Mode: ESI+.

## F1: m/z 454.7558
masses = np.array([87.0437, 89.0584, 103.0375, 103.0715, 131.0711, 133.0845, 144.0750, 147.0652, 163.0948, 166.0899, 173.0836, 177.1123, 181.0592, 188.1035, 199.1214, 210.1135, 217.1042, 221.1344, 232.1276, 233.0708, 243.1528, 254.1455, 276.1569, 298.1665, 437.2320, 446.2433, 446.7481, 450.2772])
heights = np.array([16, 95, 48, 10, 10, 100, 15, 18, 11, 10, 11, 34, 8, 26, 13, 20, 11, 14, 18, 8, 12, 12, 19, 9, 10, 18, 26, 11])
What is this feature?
Small ions: 144.0750 C5H10N3O2+, 103.0375 C4H7O3+, 89.0584 C4H9O2+, 87.0437 C4H7O2+. Possible markers: 89.0584 (polyethylene glycol unit). tR 214 s.

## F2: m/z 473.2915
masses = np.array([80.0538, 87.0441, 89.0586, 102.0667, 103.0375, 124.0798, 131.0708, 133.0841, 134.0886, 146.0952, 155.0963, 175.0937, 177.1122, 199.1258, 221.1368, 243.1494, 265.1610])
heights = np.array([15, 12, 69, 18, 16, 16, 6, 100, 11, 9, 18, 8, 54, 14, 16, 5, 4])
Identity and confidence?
Small ions: 146.0952 C10H12N+, 103.0375 C4H7O3+, 89.0586 C4H9O2+, 87.0441 C4H7O2+. Possible markers: 89.0586 (polyethylene glycol unit). tR 217 s.

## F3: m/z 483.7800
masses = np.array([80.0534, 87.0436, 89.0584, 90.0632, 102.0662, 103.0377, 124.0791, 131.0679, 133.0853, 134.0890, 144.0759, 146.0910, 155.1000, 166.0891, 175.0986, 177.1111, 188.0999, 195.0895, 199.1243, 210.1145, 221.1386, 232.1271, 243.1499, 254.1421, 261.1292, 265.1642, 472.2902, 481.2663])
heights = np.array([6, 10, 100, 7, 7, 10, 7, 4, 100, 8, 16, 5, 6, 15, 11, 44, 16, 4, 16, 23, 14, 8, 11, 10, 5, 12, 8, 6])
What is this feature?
Small ions: 146.0910 C5H12N3O2+, 133.0853 C6H13O3+, 103.0377 C4H7O3+, 89.0584 C4H9O2+, 87.0436 C4H7O2+. Possible markers: 133.0853 (polyethylene glycol unit), 89.0584 (polyethylene glycol unit). tR 217 s.

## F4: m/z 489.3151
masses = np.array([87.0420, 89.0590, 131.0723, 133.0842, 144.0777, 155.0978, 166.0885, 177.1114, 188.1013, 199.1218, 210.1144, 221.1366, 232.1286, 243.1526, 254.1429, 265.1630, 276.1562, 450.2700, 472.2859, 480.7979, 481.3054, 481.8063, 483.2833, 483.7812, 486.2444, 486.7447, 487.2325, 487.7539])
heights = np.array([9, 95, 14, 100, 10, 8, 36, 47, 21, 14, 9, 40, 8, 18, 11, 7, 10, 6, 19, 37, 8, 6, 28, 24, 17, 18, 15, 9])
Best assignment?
Losses from the precursor: NH3 to 472.2859. Small ions: 89.0590 C4H9O2+. Possible markers: 89.0590 (polyethylene glycol unit). tR 217 s.

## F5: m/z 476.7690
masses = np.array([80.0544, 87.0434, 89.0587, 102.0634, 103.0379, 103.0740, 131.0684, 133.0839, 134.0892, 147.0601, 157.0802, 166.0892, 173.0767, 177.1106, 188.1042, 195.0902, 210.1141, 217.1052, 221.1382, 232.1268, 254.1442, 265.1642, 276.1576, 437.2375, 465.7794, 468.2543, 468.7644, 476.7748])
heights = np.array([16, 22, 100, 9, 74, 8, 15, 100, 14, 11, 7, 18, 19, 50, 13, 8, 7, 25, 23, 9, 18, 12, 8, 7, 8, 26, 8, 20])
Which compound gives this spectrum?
Small ions: 103.0379 C4H7O3+, 89.0587 C4H9O2+, 87.0434 C4H7O2+. Possible markers: 89.0587 (polyethylene glycol unit). tR 216 s.

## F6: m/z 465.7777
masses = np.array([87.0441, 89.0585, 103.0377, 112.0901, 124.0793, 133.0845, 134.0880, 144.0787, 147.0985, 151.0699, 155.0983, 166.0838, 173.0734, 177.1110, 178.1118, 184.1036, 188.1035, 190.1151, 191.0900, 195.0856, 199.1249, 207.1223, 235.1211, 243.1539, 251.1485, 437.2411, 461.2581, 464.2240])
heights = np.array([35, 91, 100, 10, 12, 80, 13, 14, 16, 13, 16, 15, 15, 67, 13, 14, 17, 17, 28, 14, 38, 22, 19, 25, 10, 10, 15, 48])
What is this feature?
Small ions: 103.0377 C4H7O3+, 89.0585 C4H9O2+, 87.0441 C4H7O2+. Possible markers: 89.0585 (polyethylene glycol unit). tR 216 s.

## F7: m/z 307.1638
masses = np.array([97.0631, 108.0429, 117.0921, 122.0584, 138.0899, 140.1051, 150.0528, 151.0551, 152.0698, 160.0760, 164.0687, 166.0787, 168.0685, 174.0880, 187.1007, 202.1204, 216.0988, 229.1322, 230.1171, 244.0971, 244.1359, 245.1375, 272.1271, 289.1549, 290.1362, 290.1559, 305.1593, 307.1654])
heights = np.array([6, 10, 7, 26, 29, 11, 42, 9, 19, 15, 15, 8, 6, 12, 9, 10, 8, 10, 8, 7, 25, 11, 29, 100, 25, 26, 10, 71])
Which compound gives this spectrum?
Losses from the precursor: NH3 to 290.1362. Small ions: 152.0698 C8H10NO2+. tR 216 s.

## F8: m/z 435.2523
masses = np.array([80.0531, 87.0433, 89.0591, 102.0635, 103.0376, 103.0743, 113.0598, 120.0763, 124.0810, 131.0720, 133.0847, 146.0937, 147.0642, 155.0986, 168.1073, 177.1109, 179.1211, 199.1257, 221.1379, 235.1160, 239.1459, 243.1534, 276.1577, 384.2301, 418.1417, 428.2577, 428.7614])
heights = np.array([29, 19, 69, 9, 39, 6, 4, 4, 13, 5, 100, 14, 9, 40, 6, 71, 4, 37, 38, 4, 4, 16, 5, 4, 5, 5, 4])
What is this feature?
Small ions: 103.0376 C4H7O3+, 89.0591 C4H9O2+, 87.0433 C4H7O2+. Possible markers: 89.0591 (polyethylene glycol unit). tR 213 s.

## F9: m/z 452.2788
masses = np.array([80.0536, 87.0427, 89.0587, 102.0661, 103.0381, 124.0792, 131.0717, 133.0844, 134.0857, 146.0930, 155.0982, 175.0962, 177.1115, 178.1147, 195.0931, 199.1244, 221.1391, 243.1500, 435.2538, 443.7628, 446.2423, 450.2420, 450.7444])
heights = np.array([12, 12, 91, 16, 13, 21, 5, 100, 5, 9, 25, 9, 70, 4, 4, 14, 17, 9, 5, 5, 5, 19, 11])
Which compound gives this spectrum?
Small ions: 103.0381 C4H7O3+, 89.0587 C4H9O2+, 87.0427 C4H7O2+. Possible markers: 89.0587 (polyethylene glycol unit). tR 214 s.

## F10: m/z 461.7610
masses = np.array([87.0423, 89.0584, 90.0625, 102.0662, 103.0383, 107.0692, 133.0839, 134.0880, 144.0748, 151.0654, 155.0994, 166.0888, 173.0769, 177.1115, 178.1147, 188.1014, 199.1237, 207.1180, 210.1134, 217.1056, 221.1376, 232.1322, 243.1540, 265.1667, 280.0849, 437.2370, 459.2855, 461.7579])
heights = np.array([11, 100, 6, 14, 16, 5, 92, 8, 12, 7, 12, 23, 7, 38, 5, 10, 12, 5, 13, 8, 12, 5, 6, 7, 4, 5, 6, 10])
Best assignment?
Small ions: 144.0748 C5H10N3O2+, 103.0383 C4H7O3+, 89.0584 C4H9O2+. Possible markers: 89.0584 (polyethylene glycol unit). tR 215 s.

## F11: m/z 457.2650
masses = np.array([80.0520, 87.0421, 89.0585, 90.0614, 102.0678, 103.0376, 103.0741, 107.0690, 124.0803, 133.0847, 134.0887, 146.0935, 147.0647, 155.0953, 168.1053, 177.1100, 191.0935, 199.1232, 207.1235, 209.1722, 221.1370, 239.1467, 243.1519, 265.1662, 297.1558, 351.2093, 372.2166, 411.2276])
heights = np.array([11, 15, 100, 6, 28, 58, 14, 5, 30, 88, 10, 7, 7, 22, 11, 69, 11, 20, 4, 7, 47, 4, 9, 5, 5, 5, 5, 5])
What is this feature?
Tentative composition C20H41O11+. A better scan would help confirm this. tR 216 s.
Assigned peaks: 239.1467 C10H23O6+ | 221.1370 C10H21O5+ | 177.1100 C8H17O4+ | 147.0647 C6H11O4+ | 133.0847 C6H13O3+ | 107.0690 C4H11O3+ | 103.0741 C5H11O2+ | 103.0376 C4H7O3+ | 89.0585 C4H9O2+

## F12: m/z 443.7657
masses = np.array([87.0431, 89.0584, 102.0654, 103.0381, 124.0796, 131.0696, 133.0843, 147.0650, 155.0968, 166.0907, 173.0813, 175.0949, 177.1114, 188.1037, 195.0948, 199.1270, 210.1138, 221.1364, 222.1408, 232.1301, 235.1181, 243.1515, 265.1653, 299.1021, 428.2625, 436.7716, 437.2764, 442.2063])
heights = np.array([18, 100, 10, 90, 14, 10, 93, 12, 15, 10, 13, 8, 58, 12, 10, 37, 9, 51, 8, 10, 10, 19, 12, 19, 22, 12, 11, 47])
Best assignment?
Small ions: 131.0696 C6H11O3+, 103.0381 C4H7O3+, 89.0584 C4H9O2+, 87.0431 C4H7O2+. Possible markers: 89.0584 (polyethylene glycol unit). tR 213 s.

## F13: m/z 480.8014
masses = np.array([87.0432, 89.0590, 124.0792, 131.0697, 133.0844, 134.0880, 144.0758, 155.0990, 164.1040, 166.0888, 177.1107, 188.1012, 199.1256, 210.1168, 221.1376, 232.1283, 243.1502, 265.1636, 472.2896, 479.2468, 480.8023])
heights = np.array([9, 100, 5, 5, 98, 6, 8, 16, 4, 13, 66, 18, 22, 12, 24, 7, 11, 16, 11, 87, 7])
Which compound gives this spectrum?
Small ions: 131.0697 C6H11O3+, 89.0590 C4H9O2+, 87.0432 C4H7O2+. Possible markers: 89.0590 (polyethylene glycol unit). tR 216 s.

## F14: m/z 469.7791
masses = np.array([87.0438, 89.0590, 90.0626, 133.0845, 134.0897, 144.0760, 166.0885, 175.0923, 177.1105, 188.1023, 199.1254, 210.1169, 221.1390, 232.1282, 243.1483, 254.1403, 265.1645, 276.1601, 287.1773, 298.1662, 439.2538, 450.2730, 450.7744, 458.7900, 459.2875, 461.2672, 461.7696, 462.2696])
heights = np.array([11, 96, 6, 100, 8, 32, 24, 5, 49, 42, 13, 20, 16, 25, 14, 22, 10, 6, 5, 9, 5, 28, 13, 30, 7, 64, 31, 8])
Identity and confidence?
Small ions: 89.0590 C4H9O2+, 87.0438 C4H7O2+. Possible markers: 89.0590 (polyethylene glycol unit). tR 214 s.

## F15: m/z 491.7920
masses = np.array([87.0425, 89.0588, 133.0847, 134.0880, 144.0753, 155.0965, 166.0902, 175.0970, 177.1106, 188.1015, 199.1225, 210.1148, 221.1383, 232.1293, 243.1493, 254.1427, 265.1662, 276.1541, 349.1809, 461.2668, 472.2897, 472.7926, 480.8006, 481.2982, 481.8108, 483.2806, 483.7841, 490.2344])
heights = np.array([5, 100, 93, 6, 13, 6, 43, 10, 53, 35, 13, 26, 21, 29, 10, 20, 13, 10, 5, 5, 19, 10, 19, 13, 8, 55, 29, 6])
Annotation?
Small ions: 144.0753 C5H10N3O2+, 89.0588 C4H9O2+. Possible markers: 89.0588 (polyethylene glycol unit). tR 217 s.

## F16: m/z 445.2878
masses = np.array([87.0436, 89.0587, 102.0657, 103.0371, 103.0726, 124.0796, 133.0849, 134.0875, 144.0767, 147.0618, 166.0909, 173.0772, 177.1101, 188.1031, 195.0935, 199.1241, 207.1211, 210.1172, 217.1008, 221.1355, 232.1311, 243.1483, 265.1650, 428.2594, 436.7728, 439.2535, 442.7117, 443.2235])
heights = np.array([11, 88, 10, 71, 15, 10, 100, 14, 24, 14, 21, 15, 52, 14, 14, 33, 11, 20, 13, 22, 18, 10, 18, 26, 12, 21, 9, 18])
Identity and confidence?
Losses from the precursor: NH3 to 428.2594. Small ions: 89.0587 C4H9O2+, 87.0436 C4H7O2+. Possible markers: 89.0587 (polyethylene glycol unit). tR 213 s.

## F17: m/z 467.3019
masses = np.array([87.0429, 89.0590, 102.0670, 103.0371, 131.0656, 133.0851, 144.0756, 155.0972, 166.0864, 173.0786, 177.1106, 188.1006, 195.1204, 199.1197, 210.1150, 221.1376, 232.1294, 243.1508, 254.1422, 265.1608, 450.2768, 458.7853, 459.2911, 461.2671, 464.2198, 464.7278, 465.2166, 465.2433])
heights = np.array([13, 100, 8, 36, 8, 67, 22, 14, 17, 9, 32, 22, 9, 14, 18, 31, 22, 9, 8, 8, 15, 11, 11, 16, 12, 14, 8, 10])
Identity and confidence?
Tentative composition C26H43O7+. A better scan would help confirm this. tR 215 s.
Assigned peaks: 195.1204 C8H19O5+ | 173.0786 C8H13O4+ | 87.0429 C4H7O2+

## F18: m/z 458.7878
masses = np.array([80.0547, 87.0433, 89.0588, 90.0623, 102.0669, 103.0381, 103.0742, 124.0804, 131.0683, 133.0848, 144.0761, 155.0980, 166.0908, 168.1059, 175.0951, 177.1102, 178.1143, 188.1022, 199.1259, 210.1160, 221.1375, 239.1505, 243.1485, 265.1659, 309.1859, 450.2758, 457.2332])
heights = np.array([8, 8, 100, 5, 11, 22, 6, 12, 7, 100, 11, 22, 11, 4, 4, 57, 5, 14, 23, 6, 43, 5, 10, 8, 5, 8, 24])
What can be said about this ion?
Small ions: 103.0381 C4H7O3+, 89.0588 C4H9O2+, 87.0433 C4H7O2+. Possible markers: 89.0588 (polyethylene glycol unit). tR 215 s.

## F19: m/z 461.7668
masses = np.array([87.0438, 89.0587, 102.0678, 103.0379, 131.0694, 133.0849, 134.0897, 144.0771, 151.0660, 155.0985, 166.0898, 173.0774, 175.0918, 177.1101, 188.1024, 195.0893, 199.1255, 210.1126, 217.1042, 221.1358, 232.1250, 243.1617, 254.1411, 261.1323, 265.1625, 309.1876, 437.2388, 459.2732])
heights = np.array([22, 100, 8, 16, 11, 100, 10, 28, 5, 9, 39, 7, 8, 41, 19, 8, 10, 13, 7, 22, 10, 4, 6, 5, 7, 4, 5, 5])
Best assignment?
Small ions: 133.0849 C6H13O3+, 131.0694 C6H11O3+, 103.0379 C4H7O3+, 89.0587 C4H9O2+, 87.0438 C4H7O2+. Possible markers: 133.0849 (polyethylene glycol unit), 89.0587 (polyethylene glycol unit). tR 215 s.

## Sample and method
Organism: Homo sapiens
MS platform: maXis
Study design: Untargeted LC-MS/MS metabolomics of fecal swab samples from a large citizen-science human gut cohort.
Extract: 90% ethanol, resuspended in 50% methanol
Material: feces
Clinical group: healthy
Data set: AmericanGut3K dataset
